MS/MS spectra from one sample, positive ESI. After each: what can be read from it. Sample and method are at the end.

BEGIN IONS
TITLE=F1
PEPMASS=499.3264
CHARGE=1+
84.0814 10 C5H10N+
86.0971 2 C5H12N+
107.0496 5 C7H7O+
112.1125 45 C7H14N+
116.0710 3 C5H10NO2+
129.1389 27 C7H17N2+
205.1337 6 C12H17N2O+
206.1178 37 C12H16NO2+
220.1334 4 C13H18NO2+
277.1912 13 C16H25N2O2+
351.2754 5 C19H35N4O2+ loss of C9H8O2
425.2438 4 C25H33N2O4+ loss of C3H10N2
482.3012 7 C28H40N3O4+ loss of NH3
499.3285 100 C28H43N4O4+ precursor
END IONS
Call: [M+H]+ of C28H42N4O4; a weak lead is O=C(CCc1ccccc1O)NCCCNCCCCNCCCNC(=O)CCc1ccccc1O or something close to it. Class: Phenols. (p = 0.51). RT 3.4 min.
Candidates for C28H42N4O4 [M+H]+, with the chance of each: 0.17 O=C(CCc1ccccc1O)NCCCNCCCCNCCCNC(=O)CCc1ccccc1O; 0.07 NCCCNCCCCN(CCCNC(=O)CCc1ccc(O)cc1)C(=O)CCc1ccc(O)cc1 (in silico); 0.04 O=C(CCc1ccc(O)cc1)NCCCNCCCCNCCCNC(=O)CCc1ccc(O)cc1; 0.72 none of these

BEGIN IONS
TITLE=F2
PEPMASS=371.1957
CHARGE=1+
83.0498 4 C5H7O+
84.0815 26 C5H10N+
86.0971 23 C5H12N+
89.0602 4
110.0717 4
116.0711 13 C5H10NO2+
130.0866 10 C6H12NO2+
186.0912 9 C12H12NO+ loss of C9H15NO3
200.1075 7 C13H14NO+ loss of C8H13NO3
255.1713 6 C13H23N2O3+ loss of C8H4O
283.1827 4
325.1872 7
327.2055 4
371.1978 100 C21H27N2O4+ precursor
END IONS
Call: Ion formula probably C21H27N2O4+. This scan alone may not settle the call. (p = 0.68). RT 3.4 min.

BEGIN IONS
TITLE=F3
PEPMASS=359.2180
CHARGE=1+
84.0814 23 C5H10N+
86.0970 39 C5H12N+
96.0813 11 C6H10N+
113.1077 11 C6H13N2+
128.0708 32 C6H10NO2+
140.0707 34 C7H10NO2+
142.0864 11 C7H12NO2+
155.1180 71 C8H15N2O+
182.0811 10 C9H12NO3+ loss of C8H19NO3
200.1397 42
227.1029 11 C10H15N2O4+ loss of C7H16O2
245.1133 100 C10H17N2O5+ loss of C7H14O
313.2118 13 C16H29N2O4+ loss of CH2O2
359.2168 41 C17H31N2O6+ precursor
END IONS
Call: Ion C17H31N2O6+, likely [M+H]+ of C17H30N2O6; structure open. Class: Carboxylic acids and derivatives. This scan alone may not settle the call. (p = 0.89). RT 3.6 min.

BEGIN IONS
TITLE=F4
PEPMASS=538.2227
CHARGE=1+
165.0547 4
206.1176 31 C12H16NO2+
220.1333 5 C13H18NO2+
221.1286 7 C12H17N2O2+
222.1125 44 C12H16NO3+
223.1443 3
277.1910 12 C16H25N2O2+
292.2019 4 C16H26N3O2+
293.1860 5 C16H25N2O3+
294.2177 14 C16H28N3O2+
302.0695 3
310.2125 5 C16H28N3O3+
441.2386 7 C25H33N2O5+ loss of H3NO3S
458.2650 100 C25H36N3O5+ loss of SO3
END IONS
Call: Ion C25H36N3O8S+, likely [M+H]+ of C25H35N3O8S; structure open. (p = 0.85). RT 3.6 min.

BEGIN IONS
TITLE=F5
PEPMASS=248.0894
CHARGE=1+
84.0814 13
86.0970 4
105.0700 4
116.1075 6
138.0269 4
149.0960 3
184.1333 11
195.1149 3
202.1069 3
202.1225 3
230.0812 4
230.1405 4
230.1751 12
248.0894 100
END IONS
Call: Ion formula probably C11H15NNaO4+. RT 3.6 min.

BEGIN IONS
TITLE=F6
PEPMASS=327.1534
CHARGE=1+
84.0814 6 C5H10N+
86.0971 6 C5H12N+
99.0810 6 C6H11O+
111.0558 22 C5H7N2O+
150.0915 30 C9H12NO+ loss of C6H11NO5
157.0611 8 C6H9N2O3+ loss of C9H14O3
162.0914 69 C10H12NO+ loss of C5H11NO5
163.0992 38 C10H13NO+•
178.1102 14 C10H14N2O+•
179.1180 12 C10H15N2O+ loss of C5H8O5
196.0603 4 C9H10NO4+ loss of C6H13NO2
237.1601 4 C13H21N2O2+ loss of C2H2O4
263.1394 15 C14H19N2O3+ loss of CH2O2 + H2O
281.1497 100 C14H21N2O4+ loss of CH2O2
END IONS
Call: Ion formula probably C15H23N2O6+. This scan alone may not settle the call. (p = 0.87). RT 3.6 min.

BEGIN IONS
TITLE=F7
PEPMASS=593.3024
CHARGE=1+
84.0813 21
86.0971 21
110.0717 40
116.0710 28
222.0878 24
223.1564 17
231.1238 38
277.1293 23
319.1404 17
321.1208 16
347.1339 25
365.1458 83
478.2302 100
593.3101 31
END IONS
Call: Small ions: 116.0710 C5H10NO2+, 86.0971 C5H12N+, 84.0813 C5H10N+. RT 3.7 min.

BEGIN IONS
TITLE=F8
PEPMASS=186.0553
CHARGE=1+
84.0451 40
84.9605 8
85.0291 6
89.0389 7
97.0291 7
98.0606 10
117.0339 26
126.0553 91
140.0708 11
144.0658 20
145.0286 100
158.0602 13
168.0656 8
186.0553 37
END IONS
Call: The ion is C11H8NO2+. RT 4.0 min.

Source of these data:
Source: Mus musculus
Acquired on: Q Exactive
Study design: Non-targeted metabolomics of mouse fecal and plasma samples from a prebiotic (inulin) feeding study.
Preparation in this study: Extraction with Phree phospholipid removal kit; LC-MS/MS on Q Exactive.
Sample: extract: Phree phospholipid removal kit; material: feces; treatment: inulin prebiotic
Dataset: Plasma and Fecal Samples
